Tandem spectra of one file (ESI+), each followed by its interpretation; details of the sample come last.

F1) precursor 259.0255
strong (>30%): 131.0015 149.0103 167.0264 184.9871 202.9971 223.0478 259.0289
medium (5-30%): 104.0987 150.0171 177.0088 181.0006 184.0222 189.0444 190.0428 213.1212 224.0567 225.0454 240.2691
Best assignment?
Reads as metal adduct ion. tR 6.9 min.

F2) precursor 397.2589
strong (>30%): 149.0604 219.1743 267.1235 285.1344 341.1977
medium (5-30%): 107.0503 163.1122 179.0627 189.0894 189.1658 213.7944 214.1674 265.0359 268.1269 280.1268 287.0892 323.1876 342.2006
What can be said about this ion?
Losses from the precursor: C4H8 to 341.1977. Fragment formulas: 341.1977 C18H29O6+, 285.1344 C14H21O6+, 267.1235 C14H19O5+, 219.1743 C15H23O+, 149.0604 C9H9O2+, 107.0503 C7H7O+. [M+H]+ of C22H36O6; a weak lead is CC(C)(C)c1cc(CCC(=O)OCC(CO)(CO)CO)cc(C(C)(C)C)c1O or something close to it. Likely class: Fatty Acyls. tR 7.0 min.
Possible structures for C22H36O6 [M+H]+ (probability): 46% CC(C)(C)c1cc(CCC(=O)OCC(CO)(CO)CO)cc(C(C)(C)C)c1O; 54% something else

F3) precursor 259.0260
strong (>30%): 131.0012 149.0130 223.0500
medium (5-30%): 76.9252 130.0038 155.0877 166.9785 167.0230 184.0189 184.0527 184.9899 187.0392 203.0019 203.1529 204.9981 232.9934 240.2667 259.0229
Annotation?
Reads as metal adduct ion. tR 6.9 min.

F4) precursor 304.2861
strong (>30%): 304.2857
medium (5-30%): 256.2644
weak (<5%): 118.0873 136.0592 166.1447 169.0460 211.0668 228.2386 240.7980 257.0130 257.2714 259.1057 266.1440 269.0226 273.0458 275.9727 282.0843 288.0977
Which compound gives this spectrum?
Peaks explained: 256.2644 C16H34NO+, 118.0873 C5H12NO2+. Best ion formula, uncertain: C17H38NO3+. tR 7.1 min.

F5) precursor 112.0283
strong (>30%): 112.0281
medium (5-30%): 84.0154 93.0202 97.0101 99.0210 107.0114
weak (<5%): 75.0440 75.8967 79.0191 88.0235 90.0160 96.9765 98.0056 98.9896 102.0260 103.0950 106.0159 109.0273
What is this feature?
Formula: undetermined. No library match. tR 7.4 min.

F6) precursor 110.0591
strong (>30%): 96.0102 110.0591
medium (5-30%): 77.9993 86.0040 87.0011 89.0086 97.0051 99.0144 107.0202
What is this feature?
Best ion formula, uncertain: C6H8NO+. Much of the strong signal is not assigned to this ion. tR 6.8 min.

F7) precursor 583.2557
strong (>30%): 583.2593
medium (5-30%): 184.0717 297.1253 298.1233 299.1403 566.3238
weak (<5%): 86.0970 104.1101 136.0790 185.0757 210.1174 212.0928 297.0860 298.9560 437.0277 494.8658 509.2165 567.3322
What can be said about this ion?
By mass alone: 86.0970 C5H12N+. Formula: undetermined. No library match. tR 6.7 min.

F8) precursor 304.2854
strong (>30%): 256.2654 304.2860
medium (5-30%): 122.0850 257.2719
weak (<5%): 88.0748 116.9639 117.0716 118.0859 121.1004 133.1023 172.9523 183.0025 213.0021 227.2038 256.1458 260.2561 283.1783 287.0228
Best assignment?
Composition C17H38NO3+; not identified further. This scan alone may not settle the call. tR 7.1 min.

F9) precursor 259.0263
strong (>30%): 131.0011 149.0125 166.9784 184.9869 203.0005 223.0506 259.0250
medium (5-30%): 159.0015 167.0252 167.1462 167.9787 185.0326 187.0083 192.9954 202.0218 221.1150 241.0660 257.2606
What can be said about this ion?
Reads as iron adduct ion (FeC9H15O5+). tR 6.9 min.

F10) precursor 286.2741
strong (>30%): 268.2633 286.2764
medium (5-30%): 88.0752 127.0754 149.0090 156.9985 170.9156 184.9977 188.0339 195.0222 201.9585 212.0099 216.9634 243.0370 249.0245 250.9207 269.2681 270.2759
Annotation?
Losses from the precursor: H2O to 268.2633. Fragment formulas: 268.2633 C17H34NO+, 127.0754 C7H11O2+, 88.0752 C4H10NO+. Composition C17H36NO2+; not identified further. tR 7.2 min.

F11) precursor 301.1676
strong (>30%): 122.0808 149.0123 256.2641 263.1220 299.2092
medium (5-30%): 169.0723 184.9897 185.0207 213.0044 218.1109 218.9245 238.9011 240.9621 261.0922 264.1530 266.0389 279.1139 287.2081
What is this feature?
Formula: undetermined. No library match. tR 7.1 min.

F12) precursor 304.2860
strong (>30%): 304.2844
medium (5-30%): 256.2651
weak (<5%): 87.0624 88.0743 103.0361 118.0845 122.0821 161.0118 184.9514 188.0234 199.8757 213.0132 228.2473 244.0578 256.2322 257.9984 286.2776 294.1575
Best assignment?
Main product ions: 256.2651 C16H34NO+, 122.0821 C4H12NO3+. Best ion formula, uncertain: C17H38NO3+. tR 7.1 min.

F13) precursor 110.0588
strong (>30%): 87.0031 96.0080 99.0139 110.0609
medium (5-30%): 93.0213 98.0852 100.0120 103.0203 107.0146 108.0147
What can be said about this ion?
Best ion formula, uncertain: C6H8NO+. Much of the strong signal is not assigned to this ion. tR 7.4 min.

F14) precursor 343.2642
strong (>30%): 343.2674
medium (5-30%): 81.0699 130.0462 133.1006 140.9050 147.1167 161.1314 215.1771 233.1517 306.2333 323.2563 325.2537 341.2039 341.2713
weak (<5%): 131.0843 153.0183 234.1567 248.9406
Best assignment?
Losses from the precursor: H2O to 325.2537. Formula candidates: C23H35O2+, score 0.82. If C23H35O2+: peaks explained: 325.2537 C23H33O+, 147.1167 C11H15+. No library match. tR 7.1 min.

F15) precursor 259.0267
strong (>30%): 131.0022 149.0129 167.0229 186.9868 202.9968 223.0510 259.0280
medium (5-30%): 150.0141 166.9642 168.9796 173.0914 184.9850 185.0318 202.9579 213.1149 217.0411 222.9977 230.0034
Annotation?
Reads as metal adduct ion. tR 7.5 min.

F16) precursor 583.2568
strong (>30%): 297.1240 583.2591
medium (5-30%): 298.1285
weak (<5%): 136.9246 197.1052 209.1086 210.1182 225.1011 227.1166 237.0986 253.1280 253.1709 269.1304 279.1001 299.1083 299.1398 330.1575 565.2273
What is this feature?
Fragment formulas: 297.1240 C17H17N2O3+, 237.0986 C10H13N4O3+, 227.1166 C14H15N2O+. C33H35N4O6+; most likely C33H34N4O6 as [M+H]+. No structure assigned. tR 6.6 min.

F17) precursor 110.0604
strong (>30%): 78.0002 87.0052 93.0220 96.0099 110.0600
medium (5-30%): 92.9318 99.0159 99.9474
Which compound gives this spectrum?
Best ion formula, uncertain: C6H8NO+. Much of the strong signal is not assigned to this ion. tR 6.4 min.

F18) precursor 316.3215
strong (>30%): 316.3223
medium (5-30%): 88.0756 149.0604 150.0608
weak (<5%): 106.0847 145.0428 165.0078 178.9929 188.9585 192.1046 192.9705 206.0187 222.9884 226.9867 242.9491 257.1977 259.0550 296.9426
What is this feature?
Best ion formula, uncertain: C19H42NO2+. tR 7.4 min.

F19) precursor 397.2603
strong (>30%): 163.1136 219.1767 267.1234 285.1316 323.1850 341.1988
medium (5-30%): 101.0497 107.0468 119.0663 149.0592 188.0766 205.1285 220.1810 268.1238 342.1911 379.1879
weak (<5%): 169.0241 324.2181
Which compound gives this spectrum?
Losses from the precursor: C4H8 to 341.1988. Tentatively CC(C)(C)c1cc(CCC(=O)OCC(CO)(CO)CO)cc(C(C)(C)C)c1O (C22H36O6, [M+H]+). This scan alone may not settle the call. tR 7.0 min.
Possible structures for C22H36O6 [M+H]+ (probability): 62% CC(C)(C)c1cc(CCC(=O)OCC(CO)(CO)CO)cc(C(C)(C)C)c1O; 38% something else

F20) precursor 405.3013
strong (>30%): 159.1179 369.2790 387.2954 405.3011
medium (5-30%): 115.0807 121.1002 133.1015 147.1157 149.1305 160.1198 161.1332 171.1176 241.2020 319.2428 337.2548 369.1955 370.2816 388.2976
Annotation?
Losses from the precursor: 2 H2O to 369.2790. Composition C25H41O4+; not identified further. This scan alone may not settle the call. tR 7.3 min.

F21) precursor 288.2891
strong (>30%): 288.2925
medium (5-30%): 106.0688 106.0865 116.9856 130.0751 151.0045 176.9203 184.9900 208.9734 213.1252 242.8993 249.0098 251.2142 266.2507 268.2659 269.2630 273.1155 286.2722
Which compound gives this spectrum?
Best ion formula, uncertain: C17H38NO2+. tR 7.2 min.

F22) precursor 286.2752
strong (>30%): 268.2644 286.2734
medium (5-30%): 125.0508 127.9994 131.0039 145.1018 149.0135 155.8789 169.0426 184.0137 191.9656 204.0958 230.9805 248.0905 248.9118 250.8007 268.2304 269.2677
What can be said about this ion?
Losses from the precursor: H2O to 268.2644. C17H36NO2+; most likely C17H35NO2 as [M+H]+. No structure assigned. tR 7.2 min.

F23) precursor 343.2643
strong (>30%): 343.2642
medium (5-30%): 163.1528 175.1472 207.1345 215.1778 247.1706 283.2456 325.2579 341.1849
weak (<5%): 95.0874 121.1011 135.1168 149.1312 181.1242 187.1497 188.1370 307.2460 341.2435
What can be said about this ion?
Best ion formula, uncertain: C23H35O2+. This scan alone may not settle the call. tR 7.1 min.

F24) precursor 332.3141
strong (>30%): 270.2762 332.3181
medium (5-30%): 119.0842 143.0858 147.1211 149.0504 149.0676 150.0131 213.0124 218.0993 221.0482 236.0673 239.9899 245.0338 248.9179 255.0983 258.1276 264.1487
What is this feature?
Best ion formula, uncertain: C19H42NO3+. This scan alone may not settle the call. tR 7.1 min.

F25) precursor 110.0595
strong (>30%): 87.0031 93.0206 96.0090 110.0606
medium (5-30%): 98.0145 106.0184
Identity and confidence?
Best ion formula, uncertain: C6H8NO+. This scan alone may not settle the call. Much of the strong signal is not assigned to this ion. tR 7.3 min.

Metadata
Sample origin: Mus musculus
Mass spectrometer: Bruker impact HD (Q-TOF)
Run details: time: embryonic day 17.5; material: maternal liver
Dataset: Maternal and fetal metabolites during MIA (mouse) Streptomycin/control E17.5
Tags: microbiome, fetomaternal, pregnancy, antibiotics
